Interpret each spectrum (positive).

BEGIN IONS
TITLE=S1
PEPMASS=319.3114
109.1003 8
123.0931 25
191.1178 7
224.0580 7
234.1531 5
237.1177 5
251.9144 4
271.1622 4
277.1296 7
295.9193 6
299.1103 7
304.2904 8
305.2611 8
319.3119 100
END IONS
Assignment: Ion formula probably C21H39N2+. This scan alone may not settle the call. RT 12.3 min.

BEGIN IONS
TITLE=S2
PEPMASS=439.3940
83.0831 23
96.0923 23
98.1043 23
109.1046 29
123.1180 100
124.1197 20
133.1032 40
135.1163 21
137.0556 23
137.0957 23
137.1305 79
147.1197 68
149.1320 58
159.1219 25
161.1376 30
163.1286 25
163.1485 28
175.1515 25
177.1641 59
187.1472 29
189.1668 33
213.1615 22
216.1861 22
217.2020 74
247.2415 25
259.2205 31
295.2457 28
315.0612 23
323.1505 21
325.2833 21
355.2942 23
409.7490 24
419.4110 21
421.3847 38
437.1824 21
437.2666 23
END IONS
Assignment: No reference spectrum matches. No confident formula. By mass alone: 163.1485 C12H19+, 149.1320 C11H17+, 135.1163 C10H15+. RT 12.2 min.

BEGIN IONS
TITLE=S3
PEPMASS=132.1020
86.0964 74 C5H12N+ (loss of CH2O2)
88.0027 13
106.0143 11
115.9638 10
121.0185 15
123.9623 7
132.1031 100 precursor
END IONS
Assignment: Tentatively Leucine, CC(C)CC(N)C(=O)O or a related isomer (C6H13NO2, [M+H]+). Class: Carboxylic acids and derivatives. RT 12.4 min.
Chance of each structure for C6H13NO2 [M+H]+: Leucine, CC(C)CC(N)C(=O)O, p=51% | Isoleucine, CCC(C)C(N)C(=O)O, p=7% | none of these, p=42%

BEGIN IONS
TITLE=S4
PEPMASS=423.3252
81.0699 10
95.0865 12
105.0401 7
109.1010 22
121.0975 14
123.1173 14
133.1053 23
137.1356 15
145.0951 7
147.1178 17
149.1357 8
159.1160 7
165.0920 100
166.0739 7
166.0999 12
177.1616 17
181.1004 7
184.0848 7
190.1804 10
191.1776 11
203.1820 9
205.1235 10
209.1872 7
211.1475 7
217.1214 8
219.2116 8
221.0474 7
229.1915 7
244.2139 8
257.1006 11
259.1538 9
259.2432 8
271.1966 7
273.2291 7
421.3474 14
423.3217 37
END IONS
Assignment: Ion formula C29H43O2+; adduct and structure open. This scan alone may not settle the call. RT 12.1 min.

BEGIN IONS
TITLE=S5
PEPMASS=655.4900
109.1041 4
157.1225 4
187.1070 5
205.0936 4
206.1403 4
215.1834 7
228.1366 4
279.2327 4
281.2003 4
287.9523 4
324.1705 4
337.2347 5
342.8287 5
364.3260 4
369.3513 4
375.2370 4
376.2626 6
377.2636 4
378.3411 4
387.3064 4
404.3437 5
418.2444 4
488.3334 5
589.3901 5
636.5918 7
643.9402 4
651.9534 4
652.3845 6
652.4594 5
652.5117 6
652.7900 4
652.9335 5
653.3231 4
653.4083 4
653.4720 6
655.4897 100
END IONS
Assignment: Ion formula probably C39H68NaO6+. This ion alone may not settle the call. RT 12.1 min.

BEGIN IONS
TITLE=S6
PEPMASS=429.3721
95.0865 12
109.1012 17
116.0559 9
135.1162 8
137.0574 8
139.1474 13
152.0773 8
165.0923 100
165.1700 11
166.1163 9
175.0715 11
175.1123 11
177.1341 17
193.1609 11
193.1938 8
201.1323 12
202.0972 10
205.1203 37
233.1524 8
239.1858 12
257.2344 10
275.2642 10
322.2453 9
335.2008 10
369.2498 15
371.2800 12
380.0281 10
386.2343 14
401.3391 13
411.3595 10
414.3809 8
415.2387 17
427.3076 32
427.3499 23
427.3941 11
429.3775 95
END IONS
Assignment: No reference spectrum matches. No confident formula. By mass alone: 139.1474 C10H19+, 135.1162 C10H15+, 109.1012 C8H13+. RT 12.3 min.

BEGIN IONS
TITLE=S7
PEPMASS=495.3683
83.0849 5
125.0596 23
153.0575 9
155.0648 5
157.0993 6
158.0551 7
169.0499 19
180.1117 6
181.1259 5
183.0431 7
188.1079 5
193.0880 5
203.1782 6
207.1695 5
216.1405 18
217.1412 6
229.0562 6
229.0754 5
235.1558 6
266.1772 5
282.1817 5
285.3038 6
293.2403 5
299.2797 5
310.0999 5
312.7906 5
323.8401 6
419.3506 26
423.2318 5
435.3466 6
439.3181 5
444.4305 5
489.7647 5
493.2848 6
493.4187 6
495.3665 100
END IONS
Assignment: Ion formula probably C29H51O6+. RT 12.2 min.

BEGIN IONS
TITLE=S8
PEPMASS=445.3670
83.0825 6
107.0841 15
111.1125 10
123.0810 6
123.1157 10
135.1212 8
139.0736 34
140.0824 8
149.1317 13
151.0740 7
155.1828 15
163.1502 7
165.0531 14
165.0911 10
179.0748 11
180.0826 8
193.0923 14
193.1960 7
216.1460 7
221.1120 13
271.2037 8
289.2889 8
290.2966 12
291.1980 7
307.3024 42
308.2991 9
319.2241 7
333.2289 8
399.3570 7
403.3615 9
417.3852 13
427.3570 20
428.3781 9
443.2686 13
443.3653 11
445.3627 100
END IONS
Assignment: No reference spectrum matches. No confident formula. Mass differences fit H2O to 427.3570. By mass alone: 149.1317 C11H17+, 123.0810 C8H11O+. RT 12.2 min.

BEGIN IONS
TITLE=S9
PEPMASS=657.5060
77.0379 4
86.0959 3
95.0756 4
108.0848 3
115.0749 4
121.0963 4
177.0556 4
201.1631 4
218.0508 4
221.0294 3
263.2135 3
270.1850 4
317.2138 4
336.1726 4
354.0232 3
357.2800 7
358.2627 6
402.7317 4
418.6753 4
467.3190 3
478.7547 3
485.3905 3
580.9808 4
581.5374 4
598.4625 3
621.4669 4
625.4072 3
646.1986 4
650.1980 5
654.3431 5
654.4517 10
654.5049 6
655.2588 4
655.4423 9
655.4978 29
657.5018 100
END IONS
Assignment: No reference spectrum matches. No confident formula. By mass alone: 86.0959 C5H12N+, 77.0379 C6H5+. RT 12.4 min.

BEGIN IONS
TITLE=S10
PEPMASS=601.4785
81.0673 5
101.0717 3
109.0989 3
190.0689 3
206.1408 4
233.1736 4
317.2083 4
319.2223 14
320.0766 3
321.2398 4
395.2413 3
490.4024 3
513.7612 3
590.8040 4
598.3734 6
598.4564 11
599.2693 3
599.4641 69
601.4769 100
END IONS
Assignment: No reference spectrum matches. Tentative formulas, best first: C33H65N2O7+, score 0.19. RT 12.4 min.

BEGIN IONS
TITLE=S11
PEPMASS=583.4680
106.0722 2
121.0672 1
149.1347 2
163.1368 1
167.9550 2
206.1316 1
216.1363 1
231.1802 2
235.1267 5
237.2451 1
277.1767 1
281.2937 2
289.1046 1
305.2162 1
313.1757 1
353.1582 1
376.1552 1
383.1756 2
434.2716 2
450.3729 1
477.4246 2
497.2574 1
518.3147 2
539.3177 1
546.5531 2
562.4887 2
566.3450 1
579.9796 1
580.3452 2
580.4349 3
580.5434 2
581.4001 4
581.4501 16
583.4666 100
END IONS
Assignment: Ion formula probably C36H64NaO4+. This ion alone may not settle the call. RT 12.4 min.

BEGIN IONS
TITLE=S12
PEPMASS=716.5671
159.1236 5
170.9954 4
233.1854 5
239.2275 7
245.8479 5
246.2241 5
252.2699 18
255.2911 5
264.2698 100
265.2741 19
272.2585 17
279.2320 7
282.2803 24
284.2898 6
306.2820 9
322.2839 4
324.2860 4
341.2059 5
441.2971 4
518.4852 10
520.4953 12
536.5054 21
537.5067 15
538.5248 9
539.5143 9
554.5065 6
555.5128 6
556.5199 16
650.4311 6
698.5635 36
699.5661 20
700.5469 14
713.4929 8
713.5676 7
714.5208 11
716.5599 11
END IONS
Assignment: Ion formula C40H78NO9+; adduct and structure open. RT 12.3 min.

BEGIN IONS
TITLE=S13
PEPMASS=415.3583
83.0827 4
123.0793 4
135.0805 4 C9H11O+
150.9198 5
151.0759 100 C9H11O2+
152.0833 4
159.0784 7
160.9909 4
163.1116 5 C11H15O+
171.0251 4
176.0551 7
177.0912 30 C11H13O2+
178.0971 9
191.1071 14 C12H15O2+
191.1400 4
202.1311 4
205.1245 20
206.1205 5
215.1887 5
220.1470 5
231.1398 5
257.1876 4
261.1110 5
358.2251 5
388.3463 6
397.3395 6
413.3021 6
413.3418 9
415.3568 26 precursor
END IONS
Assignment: Ion formula probably C28H47O2+. RT 12.3 min.
Chance of each structure for C28H46O2 [M+H]+: CC(=CCCC1(C)CCc2cc(O)c(C)c(C)c2O1)CCCC(C)CCCC(C)C, p=14% | CC(C)=CCCC(C)CCCC(C)CCCC1(C)CCc2cc(O)c(C)c(C)c2O1, p=9% | CC(=CCCC1(C)CCc2c(C)c(O)cc(C)c2O1)CCCC(C)CCCC(C)C, p=8% | CC(=CCCC(C)CCCC1(C)CCc2c(C)c(O)cc(C)c2O1)CCCC(C)C, p=7% | CC(=CCCC(C)CCCC1(C)CCc2cc(O)c(C)c(C)c2O1)CCCC(C)C, p=7% | none of these, p=55%

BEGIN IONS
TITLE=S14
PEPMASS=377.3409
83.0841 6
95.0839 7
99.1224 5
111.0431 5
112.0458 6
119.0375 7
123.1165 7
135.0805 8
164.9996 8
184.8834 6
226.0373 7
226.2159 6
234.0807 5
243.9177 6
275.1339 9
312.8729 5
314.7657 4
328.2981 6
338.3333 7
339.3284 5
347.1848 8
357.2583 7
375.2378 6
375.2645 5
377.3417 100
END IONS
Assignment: Ion formula probably C25H45O2+. This scan alone may not settle the call. RT 12.1 min.

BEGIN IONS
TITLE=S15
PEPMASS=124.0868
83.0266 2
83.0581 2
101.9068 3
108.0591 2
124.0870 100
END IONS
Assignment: Ion formula probably C6H10N3+. RT 12.4 min.

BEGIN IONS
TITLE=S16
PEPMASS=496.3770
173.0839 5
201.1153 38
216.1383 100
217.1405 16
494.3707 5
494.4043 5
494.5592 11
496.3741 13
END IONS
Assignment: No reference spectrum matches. Tentative formulas, best first: C25H55NO6P+, score 0.33. RT 12.3 min.

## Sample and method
Organism: Mus musculus
MS platform: maXis
Preparation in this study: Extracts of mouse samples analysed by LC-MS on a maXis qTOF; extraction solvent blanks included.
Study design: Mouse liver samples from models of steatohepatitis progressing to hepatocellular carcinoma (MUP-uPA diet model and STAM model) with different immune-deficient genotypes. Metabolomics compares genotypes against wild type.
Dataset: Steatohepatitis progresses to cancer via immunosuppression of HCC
Keywords: HCC, NAFLD, NASH
Repository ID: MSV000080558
